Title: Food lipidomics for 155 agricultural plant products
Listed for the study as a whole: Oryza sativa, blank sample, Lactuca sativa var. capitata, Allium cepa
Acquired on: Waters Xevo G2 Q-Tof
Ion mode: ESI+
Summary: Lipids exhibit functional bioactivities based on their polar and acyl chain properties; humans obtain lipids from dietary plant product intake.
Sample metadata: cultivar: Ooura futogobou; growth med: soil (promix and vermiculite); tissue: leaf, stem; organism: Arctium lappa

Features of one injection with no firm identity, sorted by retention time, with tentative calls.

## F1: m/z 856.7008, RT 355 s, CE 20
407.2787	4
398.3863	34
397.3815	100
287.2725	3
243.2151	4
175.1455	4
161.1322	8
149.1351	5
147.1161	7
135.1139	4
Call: Ion C53H94NO7+, likely [M+NH4]+ of C53H90O7; structure open. Likely class: Steroids and steroid derivatives.
Peaks: m/z 407.2787 C24H39O5+; m/z 397.3815 C29H49+; m/z 161.1322 C12H17+; m/z 147.1161 C11H15+
Ranked candidates for C53H90O7 [M+NH4]+: 30% CCCCCC=CCC=CCCCCCCCC(=O)OCC1OC(OC2CCC3(C)C(=CCC4C3CCC3(C)C(C(C)CCC(CC)C(C)C)CCC43)C2)C(O)C(O)C1O; 6% CCCCCC=CCC=CCCCCCCCC(=O)OC1C(O)C(CO)OC(OC2CCC3(C)C(=CCC4C3CCC3(C)C(C(C)CCC(CC)C(C)C)CCC43)C2)C1O; 3% CCCCCCC=CCC=CCCCCCCCC(=O)OCC1OC(OC2CCC3(C)C(=CCC4C3CCC3(C)C(C(C)CCC(C)C(C)C)CCC43)C2)C(O)C(O)C1O; 61% something else

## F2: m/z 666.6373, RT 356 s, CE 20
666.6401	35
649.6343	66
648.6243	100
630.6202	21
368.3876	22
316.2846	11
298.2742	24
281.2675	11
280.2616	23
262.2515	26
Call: Composition C42H84NO4+; not identified further. Likely class: Sphingolipids.
Peaks: m/z 666.6401 C42H84NO4+ precursor; m/z 630.6202 C42H80NO2+ (2 H2O lost); m/z 368.3876 C24H50NO+; m/z 316.2846 C18H38NO3+; m/z 298.2742 C18H36NO2+; m/z 280.2616 C18H34NO+; m/z 262.2515 C18H32N+

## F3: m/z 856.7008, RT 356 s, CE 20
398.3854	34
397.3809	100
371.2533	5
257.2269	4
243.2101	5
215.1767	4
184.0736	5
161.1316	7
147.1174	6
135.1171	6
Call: [M+NH4]+ of C53H90O7; a weak lead is CCCCCC=CCC=CCCCCCCCC(=O)OCC1OC(OC2CCC3(C)C(=CCC4C3CCC3(C)C(C(C)CCC(CC)C(C)C)CCC43)C2)C(O)C(O)C1O or something close to it. Likely class: Steroids and steroid derivatives.
Peaks: m/z 397.3809 C29H49+; m/z 243.2101 C18H27+; m/z 161.1316 C12H17+; m/z 147.1174 C11H15+; m/z 135.1171 C10H15+
Ranked candidates for C53H90O7 [M+NH4]+: 63% CCCCCC=CCC=CCCCCCCCC(=O)OCC1OC(OC2CCC3(C)C(=CCC4C3CCC3(C)C(C(C)CCC(CC)C(C)C)CCC43)C2)C(O)C(O)C1O; 9% CCCCCC=CCC=CCCCCCCCC(=O)OC1C(O)C(CO)OC(OC2CCC3(C)C(=CCC4C3CCC3(C)C(C(C)CCC(CC)C(C)C)CCC43)C2)C1O; 28% something else

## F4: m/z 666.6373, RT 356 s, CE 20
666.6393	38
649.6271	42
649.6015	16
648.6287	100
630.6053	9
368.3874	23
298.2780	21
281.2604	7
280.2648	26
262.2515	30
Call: A weak lead: Cer 42:1;O3, C42H83NO4, [M+H]+.
Peaks: m/z 666.6393 C42H84NO4+ precursor; m/z 648.6287 C42H82NO3+ (H2O lost); m/z 368.3874 C24H50NO+; m/z 280.2648 C18H34NO+; m/z 262.2515 C18H32N+

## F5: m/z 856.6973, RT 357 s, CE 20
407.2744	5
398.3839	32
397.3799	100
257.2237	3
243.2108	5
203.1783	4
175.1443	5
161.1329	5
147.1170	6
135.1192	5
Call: Composition C53H94NO7+; not identified further. A better scan would help confirm this.

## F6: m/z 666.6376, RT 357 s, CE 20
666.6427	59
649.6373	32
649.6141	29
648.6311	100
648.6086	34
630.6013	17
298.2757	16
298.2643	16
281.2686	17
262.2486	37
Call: Ion C42H84NO4+, likely [M+H]+ of C42H83NO4; structure open. Likely class: Sphingolipids.
Peaks: m/z 666.6427 C42H84NO4+ precursor; m/z 649.6141 C42H81O4+ (NH3 lost); m/z 648.6311 C42H82NO3+ (H2O lost); m/z 298.2757 C18H36NO2+; m/z 298.2643 C22H34+•

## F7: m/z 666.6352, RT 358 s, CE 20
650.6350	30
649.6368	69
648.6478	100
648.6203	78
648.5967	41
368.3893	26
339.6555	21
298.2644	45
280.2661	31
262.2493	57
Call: Composition C42H84NO4+; not identified further. A better scan would help confirm this.

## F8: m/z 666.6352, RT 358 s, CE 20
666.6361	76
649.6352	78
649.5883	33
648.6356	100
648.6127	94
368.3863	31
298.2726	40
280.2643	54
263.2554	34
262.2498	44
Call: Best ion formula, uncertain: C42H84NO4+. Some main peaks are unassigned, so the spectrum may be mixed.

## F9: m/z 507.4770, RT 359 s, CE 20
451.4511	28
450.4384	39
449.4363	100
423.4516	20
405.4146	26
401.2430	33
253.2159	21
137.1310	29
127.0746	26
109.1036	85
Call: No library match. Formula: undetermined.

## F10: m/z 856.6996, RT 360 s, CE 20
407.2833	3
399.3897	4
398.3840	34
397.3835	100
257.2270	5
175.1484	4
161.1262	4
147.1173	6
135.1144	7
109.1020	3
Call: [M+NH4]+ of C53H90O7; a weak lead is CCCCCC=CCC=CCCCCCCCC(=O)OCC1OC(OC2CCC3(C)C(=CCC4C3CCC3(C)C(C(C)CCC(CC)C(C)C)CCC43)C2)C(O)C(O)C1O or something close to it. Likely class: Steroids and steroid derivatives.
Peaks: m/z 397.3835 C29H49+; m/z 257.2270 C19H29+; m/z 147.1173 C11H15+
Ranked candidates for C53H90O7 [M+NH4]+: 62% CCCCCC=CCC=CCCCCCCCC(=O)OCC1OC(OC2CCC3(C)C(=CCC4C3CCC3(C)C(C(C)CCC(CC)C(C)C)CCC43)C2)C(O)C(O)C1O; 9% CCCCCC=CCC=CCCCCCCCC(=O)OC1C(O)C(CO)OC(OC2CCC3(C)C(=CCC4C3CCC3(C)C(C(C)CCC(CC)C(C)C)CCC43)C2)C1O; 29% something else

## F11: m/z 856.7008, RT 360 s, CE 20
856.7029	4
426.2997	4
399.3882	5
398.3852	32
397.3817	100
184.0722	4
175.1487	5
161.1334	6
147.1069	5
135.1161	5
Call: [M+NH4]+ of C53H90O7; a weak lead is CCCCCC=CCC=CCCCCCCCC(=O)OCC1OC(OC2CCC3(C)C(=CCC4C3CCC3(C)C(C(C)CCC(CC)C(C)C)CCC43)C2)C(O)C(O)C1O or something close to it. Likely class: Steroids and steroid derivatives.
Peaks: m/z 856.7029 C53H94NO7+ precursor; m/z 426.2997 C27H40NO3+; m/z 397.3817 C29H49+; m/z 175.1487 C13H19+; m/z 161.1334 C12H17+; m/z 135.1161 C10H15+
Ranked candidates for C53H90O7 [M+NH4]+: 62% CCCCCC=CCC=CCCCCCCCC(=O)OCC1OC(OC2CCC3(C)C(=CCC4C3CCC3(C)C(C(C)CCC(CC)C(C)C)CCC43)C2)C(O)C(O)C1O; 9% CCCCCC=CCC=CCCCCCCCC(=O)OC1C(O)C(CO)OC(OC2CCC3(C)C(=CCC4C3CCC3(C)C(C(C)CCC(CC)C(C)C)CCC43)C2)C1O; 29% something else

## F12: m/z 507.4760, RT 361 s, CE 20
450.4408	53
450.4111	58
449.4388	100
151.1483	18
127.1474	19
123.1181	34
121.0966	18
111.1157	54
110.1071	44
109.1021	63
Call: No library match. Formula: undetermined. Small ions: 151.1483 C11H19+, 127.1474 C9H19+, 121.0966 C4H13N2O2+, 109.1021 C8H13+.

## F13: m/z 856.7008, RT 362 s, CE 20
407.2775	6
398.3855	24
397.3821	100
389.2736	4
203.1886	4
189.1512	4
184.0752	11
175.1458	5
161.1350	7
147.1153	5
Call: [M+NH4]+ of C53H90O7; a weak lead is CCCCCCC=CCC=CCCCCCCCC(=O)OCC1OC(OC2CCC3(C)C(=CCC4C3CCC3(C)C(C(C)CCC(C)C(C)C)CCC43)C2)C(O)C(O)C1O or something close to it. Likely class: Steroids and steroid derivatives.
Peaks: m/z 407.2775 C24H39O5+; m/z 397.3821 C29H49+; m/z 184.0752 C12H10NO+
Ranked candidates for C53H90O7 [M+NH4]+: 27% CCCCCCC=CCC=CCCCCCCC(=O)OCC1OC(OC2CCC3(C)C(=CCC4C3CCC3(C)C(C(C)CCC(CC)C(C)C)CCC43)C2)C(O)C(O)C1O; 13% CCCCCC=CCC=CCCCCCCCC(=O)OC1C(O)C(CO)OC(OC2CCC3(C)C(=CCC4C3CCC3(C)C(C(C)CCC(CC)C(C)C)CCC43)C2)C1O; 5% CCCCCCC=CCC=CCCCCCCCC(=O)OCC1OC(OC2CCC3(C)C(=CCC4C3CCC3(C)C(C(C)CCC(C)C(C)C)CCC43)C2)C(O)C(O)C1O; 55% something else

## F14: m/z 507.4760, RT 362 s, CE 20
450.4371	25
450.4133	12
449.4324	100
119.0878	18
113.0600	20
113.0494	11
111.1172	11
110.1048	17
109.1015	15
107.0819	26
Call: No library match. Ranked ion formulas (unconfirmed): C33H63O3+, score 0.52. If right, neutral C33H62O3, [M+H]+. Assuming C33H63O3+: peaks explained: 449.4324 C30H57O2+, 113.0600 C6H9O2+, 111.1172 C8H15+, 109.1015 C8H13+.

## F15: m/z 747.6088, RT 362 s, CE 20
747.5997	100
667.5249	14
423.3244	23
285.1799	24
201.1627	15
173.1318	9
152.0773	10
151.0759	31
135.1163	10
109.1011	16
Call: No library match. Formula: undetermined. Small ions: 135.1163 C10H15+, 109.1011 C8H13+.

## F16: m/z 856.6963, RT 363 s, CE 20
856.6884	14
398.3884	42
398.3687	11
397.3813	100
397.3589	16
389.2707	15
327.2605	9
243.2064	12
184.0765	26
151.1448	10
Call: Best ion formula, uncertain: C53H94NO7+. Likely class: Steroids and steroid derivatives.
Peaks: m/z 398.3884 C29H50+•; m/z 397.3813 C29H49+; m/z 389.2707 C24H37O4+; m/z 184.0765 C12H10NO+

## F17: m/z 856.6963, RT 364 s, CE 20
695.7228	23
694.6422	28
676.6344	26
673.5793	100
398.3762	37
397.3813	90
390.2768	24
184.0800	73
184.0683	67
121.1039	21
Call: Composition C53H94NO7+; not identified further. Likely class: Steroids and steroid derivatives. A better scan would help confirm this.
Peaks: m/z 694.6422 C51H82+•; m/z 673.5793 C43H77O5+ (C10H17NO2 lost); m/z 398.3762 C28H48N+; m/z 397.3813 C29H49+

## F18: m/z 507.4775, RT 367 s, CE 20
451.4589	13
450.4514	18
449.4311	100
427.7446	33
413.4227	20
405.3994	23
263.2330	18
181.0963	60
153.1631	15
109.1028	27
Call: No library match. Formula: undetermined. Small ions: 153.1631 C11H21+.

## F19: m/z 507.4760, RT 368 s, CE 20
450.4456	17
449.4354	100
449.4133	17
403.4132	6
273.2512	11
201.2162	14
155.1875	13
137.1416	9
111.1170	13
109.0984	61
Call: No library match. Formula: undetermined. Small ions: 111.1170 C8H15+.

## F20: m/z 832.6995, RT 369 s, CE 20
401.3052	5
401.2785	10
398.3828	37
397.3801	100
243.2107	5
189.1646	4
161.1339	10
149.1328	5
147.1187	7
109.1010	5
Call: Composition C51H94NO7+; not identified further. A better scan would help confirm this.

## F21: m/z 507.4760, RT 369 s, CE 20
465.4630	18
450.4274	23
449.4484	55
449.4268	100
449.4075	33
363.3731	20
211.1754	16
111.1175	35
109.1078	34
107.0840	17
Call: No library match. Formula: undetermined. Small ions: 111.1175 C8H15+.

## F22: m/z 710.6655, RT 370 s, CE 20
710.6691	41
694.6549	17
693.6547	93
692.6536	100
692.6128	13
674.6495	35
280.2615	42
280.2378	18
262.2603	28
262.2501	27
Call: Best ion formula, uncertain: C44H88NO5+. A better scan would help confirm this.

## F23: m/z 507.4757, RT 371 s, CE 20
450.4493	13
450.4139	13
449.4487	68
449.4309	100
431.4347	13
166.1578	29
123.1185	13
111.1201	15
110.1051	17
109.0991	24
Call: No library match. Formula: undetermined.

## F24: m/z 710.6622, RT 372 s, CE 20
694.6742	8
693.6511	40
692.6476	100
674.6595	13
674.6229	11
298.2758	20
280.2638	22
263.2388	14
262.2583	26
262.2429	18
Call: Best ion formula, uncertain: C44H88NO5+. A better scan would help confirm this.

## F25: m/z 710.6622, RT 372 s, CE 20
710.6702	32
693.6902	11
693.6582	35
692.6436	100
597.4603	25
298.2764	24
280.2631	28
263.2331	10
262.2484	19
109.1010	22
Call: Best ion formula, uncertain: C44H88NO5+. A better scan would help confirm this.

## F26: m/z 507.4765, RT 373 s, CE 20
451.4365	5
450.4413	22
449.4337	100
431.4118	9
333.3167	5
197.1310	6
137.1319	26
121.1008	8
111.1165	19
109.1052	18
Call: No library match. Ranked ion formulas (unconfirmed): C33H63O3+, score 0.77. If right, neutral C33H62O3, [M+H]+. Assuming C33H63O3+: fragments: 449.4337 C30H57O2+, 333.3167 C23H41O+, 137.1319 C10H17+, 121.1008 C9H13+, 111.1165 C8H15+.

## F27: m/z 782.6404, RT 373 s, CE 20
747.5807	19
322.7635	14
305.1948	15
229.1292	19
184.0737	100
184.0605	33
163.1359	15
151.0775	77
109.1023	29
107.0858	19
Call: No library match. Formula: undetermined. Small ions: 109.1023 C8H13+, 107.0858 C8H11+.

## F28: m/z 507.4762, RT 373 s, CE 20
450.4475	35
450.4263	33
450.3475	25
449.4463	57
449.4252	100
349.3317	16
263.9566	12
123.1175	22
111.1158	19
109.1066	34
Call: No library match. Formula: undetermined. Small ions: 123.1175 C9H15+, 111.1158 C8H15+.

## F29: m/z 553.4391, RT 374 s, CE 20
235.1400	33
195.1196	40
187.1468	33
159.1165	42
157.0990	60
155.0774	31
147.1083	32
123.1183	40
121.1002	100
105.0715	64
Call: Best ion formula, uncertain: C40H57O+. Some main peaks are unassigned, so the spectrum may be mixed.

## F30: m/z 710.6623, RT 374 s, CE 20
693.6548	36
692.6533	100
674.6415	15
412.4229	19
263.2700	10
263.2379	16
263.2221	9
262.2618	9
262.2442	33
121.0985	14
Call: A weak lead: Cer 44:1;O4, C44H87NO5, [M+H]+.
Peaks: m/z 692.6533 C44H86NO4+ (H2O lost); m/z 674.6415 C44H84NO3+ (2 H2O lost); m/z 263.2379 C18H31O+; m/z 263.2221 C14H31O4+

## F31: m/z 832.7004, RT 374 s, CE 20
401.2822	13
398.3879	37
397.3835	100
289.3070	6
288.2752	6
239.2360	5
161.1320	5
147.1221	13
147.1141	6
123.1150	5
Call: [M+NH4]+ of C51H90O7; probably Sitoindoside I, CCCCCCCCCCCCCCCC(=O)OCC1OC(OC2CCC3(C)C(=CCC4C3CCC3(C)C(C(C)CCC(CC)C(C)C)CCC43)C2)C(O)C(O)C1O or a near isomer. Likely class: Steroids and steroid derivatives.
Peaks: m/z 401.2822 C29H37O+; m/z 397.3835 C29H49+; m/z 239.2360 C16H31O+; m/z 161.1320 C12H17+
Ranked candidates for C51H90O7 [M+NH4]+: 42% Sitoindoside I, CCCCCCCCCCCCCCCC(=O)OCC1OC(OC2CCC3(C)C(=CCC4C3CCC3(C)C(C(C)CCC(CC)C(C)C)CCC43)C2)C(O)C(O)C1O; 9% CCCCCCCCCCCCCCCC(=O)OCC1OC(O)C(O)C(OC2CCC3(C)C(=CCC4C3CCC3(C)C(C(C)CCC(CC)C(C)C)CCC43)C2)C1O; 49% something else

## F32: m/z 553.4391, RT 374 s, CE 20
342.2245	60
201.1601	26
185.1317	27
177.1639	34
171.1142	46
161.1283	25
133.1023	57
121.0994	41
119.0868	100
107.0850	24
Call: Best ion formula, uncertain: C40H57O+. Some main peaks are unassigned, so the spectrum may be mixed.

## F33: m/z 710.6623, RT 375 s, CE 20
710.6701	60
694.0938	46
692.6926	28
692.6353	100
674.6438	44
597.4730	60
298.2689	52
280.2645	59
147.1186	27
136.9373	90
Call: A weak lead: Cer 44:1;O4, C44H87NO5, [M+H]+.

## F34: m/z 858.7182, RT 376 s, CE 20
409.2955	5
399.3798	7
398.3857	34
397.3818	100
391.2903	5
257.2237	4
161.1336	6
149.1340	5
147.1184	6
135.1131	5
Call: [M+NH4]+ of C53H92O7; a weak lead is Sitoindoside II, CCCCCCCCC=CCCCCCCCC(=O)OCC1OC(OC2CCC3(C)C(=CCC4C3CCC3(C)C(C(C)CCC(CC)C(C)C)CCC43)C2)C(O)C(O)C1O or something close to it. A better scan would help confirm this.
Peaks: m/z 409.2955 C24H41O5+; m/z 397.3818 C29H49+
Ranked candidates for C53H92O7 [M+NH4]+: 35% Sitoindoside II, CCCCCCCCC=CCCCCCCCC(=O)OCC1OC(OC2CCC3(C)C(=CCC4C3CCC3(C)C(C(C)CCC(CC)C(C)C)CCC43)C2)C(O)C(O)C1O; 4% CCCCCCCCCC=CCCCCCCCC(=O)OCC1OC(OC2CCC3(C)C(=CCC4C3CCC3(C)C(C(C)CCC(C)C(C)C)CCC43)C2)C(O)C(O)C1O; 4% CCCCCCCCCCCCCCCCCCC(=O)OCC1OC(OC2CCC3(C)C(=CCC4C3CCC3(C)C(C(C)C=CC(C)C(C)C)CCC43)C2)C(O)C(O)C1O; 3% C=C(C)C(CC)CCC(C)C1CCC2C3CC=C4CC(OC5OC(COC(=O)CCCCCCCCCCCCCCCCC)C(O)C(O)C5O)CCC4(C)C3CCC12C; 54% something else
